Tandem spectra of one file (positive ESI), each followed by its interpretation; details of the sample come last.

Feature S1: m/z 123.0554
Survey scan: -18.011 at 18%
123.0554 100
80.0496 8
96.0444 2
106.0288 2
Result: [M+H]+ of C6H6N2O, probably Nicotinamide, NC(=O)c1cccnc1. Class: Pyridines and derivatives. Elutes at 851 s. CE 30.
Peak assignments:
- m/z 123.0554 C6H7N2O+ (precursor)
- m/z 106.0288 C6H4NO+ (loss of NH3)
- m/z 96.0444 C5H6NO+ (loss of HCN)
- m/z 80.0496 C5H6N+ (loss of HNCO)
Ranked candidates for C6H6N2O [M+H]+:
- Nicotinamide, NC(=O)c1cccnc1: 0.75
- not listed: 0.25

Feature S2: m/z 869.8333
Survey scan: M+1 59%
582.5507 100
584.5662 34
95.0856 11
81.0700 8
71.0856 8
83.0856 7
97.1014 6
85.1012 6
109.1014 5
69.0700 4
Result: By mass alone: 109.1014 C8H13+, 97.1014 C7H13+, 95.0856 C7H11+, 85.1012 C6H13+, 83.0856 C6H11+, 81.0700 C6H9+, 71.0856 C5H11+. No confident formula. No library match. Elutes at 852 s. CE 30.

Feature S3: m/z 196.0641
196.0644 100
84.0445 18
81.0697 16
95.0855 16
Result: [M+H]+ of C6H13NO4S, probably MES, O=S(=O)(O)CCN1CCOCC1. A better scan would help confirm this. The spectrum may be mixed. Elutes at 853 s. CE 30.
Peak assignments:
- m/z 196.0644 C6H14NO4S+ (precursor)
- m/z 84.0445 C4H6NO+ (loss of C2H8O3S)
- m/z 81.0697 C6H9+ (loss of H5NO4S)
Ranked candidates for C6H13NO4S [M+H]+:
- MES, O=S(=O)(O)CCN1CCOCC1: 0.88
- not listed: 0.12

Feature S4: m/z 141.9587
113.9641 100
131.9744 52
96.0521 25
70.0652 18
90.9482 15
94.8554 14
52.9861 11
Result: Likely inorganic or metal-containing ion. The spectrum may be mixed. Elutes at 853 s. CE 30.

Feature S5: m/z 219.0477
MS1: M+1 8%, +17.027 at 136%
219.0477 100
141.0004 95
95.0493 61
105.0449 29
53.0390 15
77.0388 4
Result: [M+H]+ of C12H10O2S, probably Diphenylsulfone, O=S(=O)(c1ccccc1)c1ccccc1. Class: Benzene and substituted derivatives. Elutes at 853 s. CE 30.
Peak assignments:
- m/z 219.0477 C12H11O2S+ (precursor)
- m/z 141.0004 C6H5O2S+ (*S(=O)(=O)c1ccccc1)
- m/z 95.0493 C6H7O+ (loss of C6H4OS)
- m/z 53.0390 C4H5+ (loss of C8H6O2S)
Ranked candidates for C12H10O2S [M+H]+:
- Diphenylsulfone, O=S(=O)(c1ccccc1)c1ccccc1: 0.90
- not listed: 0.10

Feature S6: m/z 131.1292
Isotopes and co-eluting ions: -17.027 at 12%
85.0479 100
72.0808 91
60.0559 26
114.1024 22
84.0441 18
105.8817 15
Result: [M+H]+ of C5H14N4; best candidate, uncertain: Agmatine, N=C(N)NCCCCN. Class: Organonitrogen compounds. Elutes at 853 s. CE 30.
Peak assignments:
- m/z 114.1024 C5H12N3+ (loss of NH3)
- m/z 72.0808 C4H10N+ (loss of CH5N3)
Ranked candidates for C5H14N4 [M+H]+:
- Agmatine, N=C(N)NCCCCN: 0.69
- not listed: 0.31

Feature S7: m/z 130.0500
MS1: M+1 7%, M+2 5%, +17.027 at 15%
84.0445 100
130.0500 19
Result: Likely formula C5H7NO3 ([M+H]+, ion C5H8NO3+). Elutes at 853 s. CE 30.
Peak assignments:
- m/z 130.0500 C5H8NO3+ (precursor)
- m/z 84.0445 C4H6NO+ (loss of CH2O2)
Ranked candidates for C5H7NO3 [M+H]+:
- Pyroglutamic acid, O=C1CCC(C(=O)O)N1: 0.36
- (3-methyl-4-oxoazetidin-2-yl) formate, CC1C(=O)NC1OC=O: 0.05
- not listed: 0.59

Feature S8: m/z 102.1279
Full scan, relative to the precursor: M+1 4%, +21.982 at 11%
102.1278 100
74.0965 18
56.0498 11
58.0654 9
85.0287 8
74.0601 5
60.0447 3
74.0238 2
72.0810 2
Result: [M+H]+ of C6H15N, probably Triethylamine, CCN(CC)CC. Class: Organonitrogen compounds. Elutes at 854 s. CE 30.
Peak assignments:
- m/z 102.1278 C6H16N+ (precursor)
- m/z 74.0965 C4H12N+ (loss of C2H4)
- m/z 72.0810 C4H10N+ (loss of C2H6)
- m/z 58.0654 C3H8N+ (loss of C3H8)
Ranked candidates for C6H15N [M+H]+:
- Triethylamine, CCN(CC)CC: 0.73
- not listed: 0.27

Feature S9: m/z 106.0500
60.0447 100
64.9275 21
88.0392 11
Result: [M+H]+ of C3H7NO3; best candidate, uncertain: SERINE, NC(CO)C(=O)O. Class: Carboxylic acids and derivatives. Elutes at 854 s. CE 30.
Peak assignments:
- m/z 88.0392 C3H6NO2+ (loss of H2O)
- m/z 60.0447 C2H6NO+ (loss of CH2O2)
Ranked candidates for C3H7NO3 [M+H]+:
- SERINE, NC(CO)C(=O)O: 0.62
- not listed: 0.38

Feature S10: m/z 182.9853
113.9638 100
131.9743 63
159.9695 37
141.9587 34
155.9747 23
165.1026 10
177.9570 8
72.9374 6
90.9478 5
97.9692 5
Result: Likely inorganic or metal-containing ion. Elutes at 854 s. CE 30.

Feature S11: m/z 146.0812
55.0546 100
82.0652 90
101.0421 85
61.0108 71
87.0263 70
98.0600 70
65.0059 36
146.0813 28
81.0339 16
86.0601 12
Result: [M+H]+ of C6H11NO3; a weak lead is N-Isobutyrylglycine, CC(C)C(=O)NCC(=O)O or something close to it. The spectrum may be mixed. Elutes at 854 s. CE 30.
Peak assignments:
- m/z 146.0813 C6H12NO3+ (precursor)
- m/z 98.0600 C5H8NO+ (loss of CH4O2)
- m/z 86.0601 C4H8NO+ (loss of C2H4O2)
- m/z 82.0652 C5H8N+ (loss of CH2O2 + H2O)
- m/z 81.0339 C5H5O+ (loss of CH7NO2)
- m/z 55.0546 C4H7+ (loss of C2H5NO3)
Ranked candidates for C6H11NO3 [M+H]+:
- N-Isobutyrylglycine, CC(C)C(=O)NCC(=O)O: 0.27
- O=C(O)C1CCC(O)CN1: 0.04
- not listed: 0.69

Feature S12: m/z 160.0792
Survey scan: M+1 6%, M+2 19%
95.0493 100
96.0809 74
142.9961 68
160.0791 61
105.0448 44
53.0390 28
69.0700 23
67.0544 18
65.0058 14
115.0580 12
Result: [M+H]+ of C7H13NOS; best candidate, uncertain: 6-methylsulfinylhexanenitrile, C[S+]([O-])CCCCCC#N. Elutes at 854 s. CE 30.
Peak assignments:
- m/z 160.0791 C7H14NOS+ (precursor)
- m/z 115.0580 C6H11S+ (loss of CH3NO)
- m/z 96.0809 C6H10N+ (loss of CH4OS)
- m/z 95.0493 C6H7O+ (loss of CH7NS)
- m/z 69.0700 C5H9+ (loss of C2H5NOS)
- m/z 67.0544 C5H7+ (loss of C2H7NOS)
- m/z 65.0058 CH5OS+ (loss of C6H9N)
- m/z 53.0390 C4H5+ (loss of C3H9NOS)
Ranked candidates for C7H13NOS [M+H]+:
- 6-methylsulfinylhexanenitrile, C[S+]([O-])CCCCCC#N: 0.52
- 6-(methylthio)hexanenitrile oxide, CSCCCCCC#[N+][O-]: 0.07
- not listed: 0.41

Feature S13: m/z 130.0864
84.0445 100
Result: [M+H]+ of C6H11NO2; best candidate, uncertain: Pipecolic acid, O=C(O)C1CCCCN1. Class: Carboxylic acids and derivatives. The spectrum may be mixed. Elutes at 855 s. CE 30.
Peak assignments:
- m/z 84.0445 C4H6NO+ (loss of C2H6O)
Ranked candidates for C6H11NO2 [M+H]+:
- Pipecolic acid, O=C(O)C1CCCCN1: 0.65
- not listed: 0.35

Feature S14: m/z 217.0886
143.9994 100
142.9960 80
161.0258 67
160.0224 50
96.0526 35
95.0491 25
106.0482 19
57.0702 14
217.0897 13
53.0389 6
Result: Probably not a sample metabolite as such: magnesium adduct ion, MgC4H16N3O4Na+. Elutes at 856 s. CE 30.

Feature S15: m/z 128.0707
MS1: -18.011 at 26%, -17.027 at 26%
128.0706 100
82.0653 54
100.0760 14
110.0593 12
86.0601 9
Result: Likely formula C6H9NO2 ([M+H]+, ion C6H10NO2+). Elutes at 856 s. CE 30.
Peak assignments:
- m/z 128.0706 C6H10NO2+ (precursor)
- m/z 110.0593 C6H8NO+ (loss of H2O)
- m/z 100.0760 C5H10NO+ (loss of CO)
- m/z 86.0601 C4H8NO+ (loss of C2H2O)
- m/z 82.0653 C5H8N+ (loss of CH2O2)

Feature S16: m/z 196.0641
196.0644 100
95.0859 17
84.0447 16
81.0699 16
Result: Ion formula probably C6H14NO4S+. A better scan would help confirm this. The spectrum may be mixed. Elutes at 856 s. CE 30.
Peak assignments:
- m/z 196.0644 C6H14NO4S+ (precursor)
- m/z 84.0447 C4H6NO+ (loss of C2H8O3S)
- m/z 81.0699 C6H9+ (loss of H5NO4S)

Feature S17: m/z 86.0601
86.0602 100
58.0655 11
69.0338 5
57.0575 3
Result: Likely formula C4H7NO ([M+H]+, ion C4H8NO+). Elutes at 856 s. CE 30.
Peak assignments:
- m/z 86.0602 C4H8NO+ (precursor)
- m/z 69.0338 C4H5O+ (loss of NH3)
- m/z 58.0655 C3H8N+ (loss of CO)
Ranked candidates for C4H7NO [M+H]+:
- 2-Pyrrolidinone, OC1=NCCC1: 0.17
- Methacrylamide, C=C(C)C(N)=O: 0.06
- not listed: 0.77

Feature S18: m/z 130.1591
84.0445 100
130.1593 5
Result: Ion formula probably C8H20N+. Much of the strong signal is not assigned to this ion. The spectrum may be mixed. Elutes at 856 s. CE 30.

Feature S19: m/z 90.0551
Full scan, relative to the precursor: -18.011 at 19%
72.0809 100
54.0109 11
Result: Ion formula C3H8NO2+; adduct and structure open. A better scan would help confirm this. Much of the strong signal is not assigned to this ion. Elutes at 857 s. CE 30.

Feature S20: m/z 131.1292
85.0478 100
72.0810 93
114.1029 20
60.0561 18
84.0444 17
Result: [M+H]+ of C5H14N4; best candidate, uncertain: Agmatine, N=C(N)NCCCCN. Class: Organonitrogen compounds. Elutes at 857 s. CE 30.
Peak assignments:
- m/z 114.1029 C5H12N3+ (loss of NH3)
- m/z 72.0810 C4H10N+ (loss of CH5N3)
Ranked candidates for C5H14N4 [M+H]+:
- Agmatine, N=C(N)NCCCCN: 0.69
- not listed: 0.31

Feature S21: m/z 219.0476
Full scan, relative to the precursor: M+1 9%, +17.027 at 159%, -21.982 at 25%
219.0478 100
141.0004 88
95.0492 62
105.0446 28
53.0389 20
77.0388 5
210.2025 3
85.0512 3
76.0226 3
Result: [M+H]+ of C12H10O2S, probably Diphenylsulfone, O=S(=O)(c1ccccc1)c1ccccc1. Class: Benzene and substituted derivatives. Elutes at 857 s. CE 30.
Peak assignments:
- m/z 219.0478 C12H11O2S+ (precursor)
- m/z 141.0004 C6H5O2S+ (*S(=O)(=O)c1ccccc1)
- m/z 95.0492 C6H7O+ (loss of C6H4OS)
- m/z 77.0388 C6H5+ phenyl
- m/z 53.0389 C4H5+ (loss of C8H6O2S)
Ranked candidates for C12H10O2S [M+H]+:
- Diphenylsulfone, O=S(=O)(c1ccccc1)c1ccccc1: 0.90
- not listed: 0.10

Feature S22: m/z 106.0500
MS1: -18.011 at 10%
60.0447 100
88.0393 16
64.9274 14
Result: [M+H]+ of C3H7NO3; best candidate, uncertain: SERINE, NC(CO)C(=O)O. Class: Carboxylic acids and derivatives. Elutes at 857 s. CE 30.
Peak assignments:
- m/z 88.0393 C3H6NO2+ (loss of H2O)
- m/z 60.0447 C2H6NO+ (loss of CH2O2)
Ranked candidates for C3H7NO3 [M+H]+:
- SERINE, NC(CO)C(=O)O: 0.62
- not listed: 0.38

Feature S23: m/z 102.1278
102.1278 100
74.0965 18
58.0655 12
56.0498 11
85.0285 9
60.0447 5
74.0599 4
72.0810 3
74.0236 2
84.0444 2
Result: [M+H]+ of C6H15N; best candidate, uncertain: Triethylamine, CCN(CC)CC. The spectrum may be mixed. Elutes at 857 s. CE 30.

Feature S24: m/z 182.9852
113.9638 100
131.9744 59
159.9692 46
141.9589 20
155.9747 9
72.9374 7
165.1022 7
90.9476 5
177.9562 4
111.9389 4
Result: Likely inorganic or metal-containing ion. Elutes at 857 s. CE 30.

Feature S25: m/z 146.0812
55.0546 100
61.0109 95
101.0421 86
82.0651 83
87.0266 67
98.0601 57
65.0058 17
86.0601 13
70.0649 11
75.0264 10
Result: [M+H]+ of C6H11NO3; a weak lead is N-Isobutyrylglycine, CC(C)C(=O)NCC(=O)O or something close to it. The spectrum may be mixed. Elutes at 857 s. CE 30.

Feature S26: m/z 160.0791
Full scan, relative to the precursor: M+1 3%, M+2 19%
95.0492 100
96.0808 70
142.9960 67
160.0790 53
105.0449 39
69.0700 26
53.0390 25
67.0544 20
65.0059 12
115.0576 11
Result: [M+H]+ of C7H13NOS; best candidate, uncertain: 6-methylsulfinylhexanenitrile, C[S+]([O-])CCCCCC#N. Elutes at 858 s. CE 30.
Peak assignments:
- m/z 160.0790 C7H14NOS+ (precursor)
- m/z 115.0576 C6H11S+ (loss of CH3NO)
- m/z 96.0808 C6H10N+ (loss of CH4OS)
- m/z 95.0492 C6H7O+ (loss of CH7NS)
- m/z 69.0700 C5H9+ (loss of C2H5NOS)
- m/z 67.0544 C5H7+ (loss of C2H7NOS)
- m/z 65.0059 CH5OS+ (loss of C6H9N)
- m/z 53.0390 C4H5+ (loss of C3H9NOS)
Ranked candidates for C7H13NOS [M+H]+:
- 6-methylsulfinylhexanenitrile, C[S+]([O-])CCCCCC#N: 0.52
- 6-(methylthio)hexanenitrile oxide, CSCCCCCC#[N+][O-]: 0.07
- not listed: 0.41

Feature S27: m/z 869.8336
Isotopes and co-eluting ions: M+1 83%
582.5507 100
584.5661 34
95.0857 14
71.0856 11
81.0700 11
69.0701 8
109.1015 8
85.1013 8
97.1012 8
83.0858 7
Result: By mass alone: 109.1015 C8H13+, 97.1012 C7H13+, 95.0857 C7H11+, 85.1013 C6H13+, 83.0858 C6H11+, 81.0700 C6H9+, 71.0856 C5H11+, 69.0701 C5H9+. No confident formula. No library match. Elutes at 858 s. CE 30.

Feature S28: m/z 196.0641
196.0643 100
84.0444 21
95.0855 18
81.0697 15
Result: [M+H]+ of C6H13NO4S, probably MES, O=S(=O)(O)CCN1CCOCC1. A better scan would help confirm this. The spectrum may be mixed. Elutes at 859 s. CE 30.
Peak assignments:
- m/z 196.0643 C6H14NO4S+ (precursor)
- m/z 84.0444 C4H6NO+ (loss of C2H8O3S)
- m/z 81.0697 C6H9+ (loss of H5NO4S)
Ranked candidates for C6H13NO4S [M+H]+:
- MES, O=S(=O)(O)CCN1CCOCC1: 0.88
- not listed: 0.12

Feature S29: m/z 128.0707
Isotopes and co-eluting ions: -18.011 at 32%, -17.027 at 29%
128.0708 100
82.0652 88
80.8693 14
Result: Ion formula C6H10NO2+; adduct and structure open. A better scan would help confirm this. Elutes at 859 s. CE 30.
Peak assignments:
- m/z 128.0708 C6H10NO2+ (precursor)
- m/z 82.0652 C5H8N+ (loss of CH2O2)

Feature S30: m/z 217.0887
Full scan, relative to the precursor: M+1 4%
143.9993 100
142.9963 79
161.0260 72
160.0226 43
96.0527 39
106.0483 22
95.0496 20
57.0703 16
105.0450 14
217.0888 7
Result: Probably not a sample metabolite as such: magnesium adduct ion, MgC4H16N3O4Na+. Elutes at 859 s. CE 30.

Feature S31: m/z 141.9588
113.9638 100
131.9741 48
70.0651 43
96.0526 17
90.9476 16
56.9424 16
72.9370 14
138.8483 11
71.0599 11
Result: Likely inorganic or metal-containing ion. The spectrum may be mixed. Elutes at 860 s. CE 30.

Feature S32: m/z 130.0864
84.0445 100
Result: [M+H]+ of C6H11NO2; best candidate, uncertain: Pipecolic acid, O=C(O)C1CCCCN1. Class: Carboxylic acids and derivatives. The spectrum may be mixed. Elutes at 860 s. CE 30.
Peak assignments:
- m/z 84.0445 C4H6NO+ (loss of C2H6O)
Ranked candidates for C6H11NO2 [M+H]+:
- Pipecolic acid, O=C(O)C1CCCCN1: 0.65
- not listed: 0.35

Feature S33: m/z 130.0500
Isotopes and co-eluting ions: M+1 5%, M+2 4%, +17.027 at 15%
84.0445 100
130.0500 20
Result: Likely formula C5H7NO3 ([M+H]+, ion C5H8NO3+). Elutes at 860 s. CE 30.
Peak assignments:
- m/z 130.0500 C5H8NO3+ (precursor)
- m/z 84.0445 C4H6NO+ (loss of CH2O2)
Ranked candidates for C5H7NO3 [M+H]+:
- Pyroglutamic acid, O=C1CCC(C(=O)O)N1: 0.30
- not listed: 0.70

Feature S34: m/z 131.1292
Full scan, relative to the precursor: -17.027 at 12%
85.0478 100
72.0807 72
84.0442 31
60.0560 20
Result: Ion formula C5H15N4+; adduct and structure open. Much of the strong signal is not assigned to this ion. Elutes at 860 s. CE 30.

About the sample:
Organism or sample type: Arabidopsis thaliana
Acquired on: Thermo Q Exactive HF hybrid Orbitrap
This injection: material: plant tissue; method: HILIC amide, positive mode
Title: Arabidopsis Nit1 knockout metabolomics
